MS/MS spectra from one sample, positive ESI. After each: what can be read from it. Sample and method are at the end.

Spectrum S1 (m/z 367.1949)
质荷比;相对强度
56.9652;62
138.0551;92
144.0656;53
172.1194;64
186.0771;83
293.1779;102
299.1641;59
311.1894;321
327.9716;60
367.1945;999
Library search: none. No confident formula. By mass alone: 172.1194 C6H14N5O+, 144.0656 C6H10NO3+, 138.0551 C7H8NO2+. tR 427 s.

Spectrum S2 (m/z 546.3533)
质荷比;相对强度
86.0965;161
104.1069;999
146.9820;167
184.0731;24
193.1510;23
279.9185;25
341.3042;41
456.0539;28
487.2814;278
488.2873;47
C26H54NNaO7P+; most likely C26H54NO7P as [M+Na]+. No structure assigned. Class: Glycerophospholipids. tR 425 s.
Peak assignments: 487.2814 = C23H45NaO7P+ loss of C3H9N | 341.3042 = C21H41O3+ | 146.9820 = C2H5NaO4P+ | 104.1069 = C5H14NO+ | 86.0965 = C5H12N+

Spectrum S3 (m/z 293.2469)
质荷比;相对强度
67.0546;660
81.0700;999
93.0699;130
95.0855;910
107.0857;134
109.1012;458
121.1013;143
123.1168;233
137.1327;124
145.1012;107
Tentatively the lipid FA 18:3 methyl ester (C19H32O2, [M+H]+). tR 428 s.
Peak assignments: 145.1012 = C11H13+ loss of C8H20O2 | 137.1327 = C10H17+ loss of C9H16O2 | 123.1168 = C9H15+ loss of C10H18O2 | 121.1013 = C9H13+ loss of C10H20O2 | 109.1012 = C8H13+ loss of C11H20O2 | 107.0857 = C8H11+ loss of C11H22O2 | 95.0855 = C7H11+ loss of C12H22O2 | 93.0699 = C7H9+ | 81.0700 = C6H9+ | 67.0546 = C5H7+

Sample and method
Species: Mus musculus
Acquired on: Q Exactive
Material: jejunum
Extract: methanol-water (1:1)
Method: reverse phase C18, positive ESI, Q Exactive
Study: ABX 3D Mouse Plates 1-16
Keywords: 3DMouse
